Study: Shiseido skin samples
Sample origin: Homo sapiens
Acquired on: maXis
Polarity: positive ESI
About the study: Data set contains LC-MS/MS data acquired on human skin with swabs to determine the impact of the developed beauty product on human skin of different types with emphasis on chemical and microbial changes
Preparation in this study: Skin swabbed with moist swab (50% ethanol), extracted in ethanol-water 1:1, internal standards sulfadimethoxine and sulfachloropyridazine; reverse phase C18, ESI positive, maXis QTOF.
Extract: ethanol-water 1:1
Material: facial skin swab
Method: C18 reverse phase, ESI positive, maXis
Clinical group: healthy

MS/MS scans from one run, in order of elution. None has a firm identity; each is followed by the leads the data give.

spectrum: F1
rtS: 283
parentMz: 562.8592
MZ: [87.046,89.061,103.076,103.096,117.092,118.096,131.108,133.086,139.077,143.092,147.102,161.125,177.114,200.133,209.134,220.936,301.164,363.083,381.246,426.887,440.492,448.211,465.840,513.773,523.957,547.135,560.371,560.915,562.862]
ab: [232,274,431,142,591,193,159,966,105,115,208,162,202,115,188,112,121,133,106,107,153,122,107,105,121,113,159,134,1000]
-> Small ions: 131.108 C7H15O2+, 89.061 C4H9O2+, 87.046 C4H7O2+. No formula scored well. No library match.

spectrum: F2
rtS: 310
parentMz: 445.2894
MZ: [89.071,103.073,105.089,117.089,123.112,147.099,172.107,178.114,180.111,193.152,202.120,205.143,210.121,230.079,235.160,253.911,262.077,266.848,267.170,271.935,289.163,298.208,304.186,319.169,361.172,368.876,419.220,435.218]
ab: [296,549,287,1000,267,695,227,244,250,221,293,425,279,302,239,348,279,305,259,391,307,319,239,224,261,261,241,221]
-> Small ions: 105.089 C5H13O2+, 89.071 C3H9N2O+. No formula scored well. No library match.

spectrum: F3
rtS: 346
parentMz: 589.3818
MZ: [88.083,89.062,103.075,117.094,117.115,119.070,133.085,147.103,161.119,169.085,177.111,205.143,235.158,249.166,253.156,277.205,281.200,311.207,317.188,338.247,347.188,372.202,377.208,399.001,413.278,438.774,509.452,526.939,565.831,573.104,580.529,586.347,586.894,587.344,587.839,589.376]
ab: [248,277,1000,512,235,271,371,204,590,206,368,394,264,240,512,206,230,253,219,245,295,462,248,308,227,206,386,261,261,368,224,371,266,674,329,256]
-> Small ions: 119.070 C5H11O3+, 117.115 C4H13N4+. No formula scored well. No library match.

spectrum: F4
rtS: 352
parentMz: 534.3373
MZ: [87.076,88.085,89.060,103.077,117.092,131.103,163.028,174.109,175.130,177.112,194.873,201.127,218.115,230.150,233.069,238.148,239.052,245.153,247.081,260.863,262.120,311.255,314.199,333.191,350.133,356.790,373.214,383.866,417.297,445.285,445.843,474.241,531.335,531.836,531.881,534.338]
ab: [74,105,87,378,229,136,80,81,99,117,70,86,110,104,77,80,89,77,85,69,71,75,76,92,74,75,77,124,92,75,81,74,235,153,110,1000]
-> Small ions: 89.060 C4H9O2+, 88.085 C3H10N3+. No formula scored well. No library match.

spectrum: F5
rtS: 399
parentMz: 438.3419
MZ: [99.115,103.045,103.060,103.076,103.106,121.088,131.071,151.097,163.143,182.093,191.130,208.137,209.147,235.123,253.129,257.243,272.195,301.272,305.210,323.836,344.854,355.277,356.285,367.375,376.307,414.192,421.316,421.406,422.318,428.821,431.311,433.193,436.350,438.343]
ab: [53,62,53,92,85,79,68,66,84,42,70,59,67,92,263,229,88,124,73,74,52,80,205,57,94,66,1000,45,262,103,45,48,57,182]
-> Precursor loses NH3 to 421.316. Small ions: 99.115 C7H15+. No formula scored well. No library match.

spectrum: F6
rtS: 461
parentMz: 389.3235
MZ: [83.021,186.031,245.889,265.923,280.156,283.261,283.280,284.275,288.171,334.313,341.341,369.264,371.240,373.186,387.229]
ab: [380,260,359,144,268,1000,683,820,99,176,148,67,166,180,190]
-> Best ion formula, uncertain: C22H45O5+. A better scan would help confirm this.

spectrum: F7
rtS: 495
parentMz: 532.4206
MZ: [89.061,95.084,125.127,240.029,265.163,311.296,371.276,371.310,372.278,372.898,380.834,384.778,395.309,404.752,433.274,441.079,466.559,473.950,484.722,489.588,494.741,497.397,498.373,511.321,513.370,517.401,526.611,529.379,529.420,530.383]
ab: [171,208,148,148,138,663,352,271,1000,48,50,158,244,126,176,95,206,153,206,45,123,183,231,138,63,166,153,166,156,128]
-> Ion formula C29H58NO7+; adduct and structure open. Another ion of the same compound would help confirm this.

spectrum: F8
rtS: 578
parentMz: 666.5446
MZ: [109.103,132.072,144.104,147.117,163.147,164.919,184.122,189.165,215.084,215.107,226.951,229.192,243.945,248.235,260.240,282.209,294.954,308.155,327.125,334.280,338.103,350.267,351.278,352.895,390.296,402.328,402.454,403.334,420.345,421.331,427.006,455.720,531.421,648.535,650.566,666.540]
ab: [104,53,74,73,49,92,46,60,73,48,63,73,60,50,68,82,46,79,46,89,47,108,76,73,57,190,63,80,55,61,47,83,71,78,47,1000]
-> Precursor loses H2O to 648.535. Small ions: 144.104 C7H14NO2+, 109.103 C8H13+. No formula scored well. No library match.
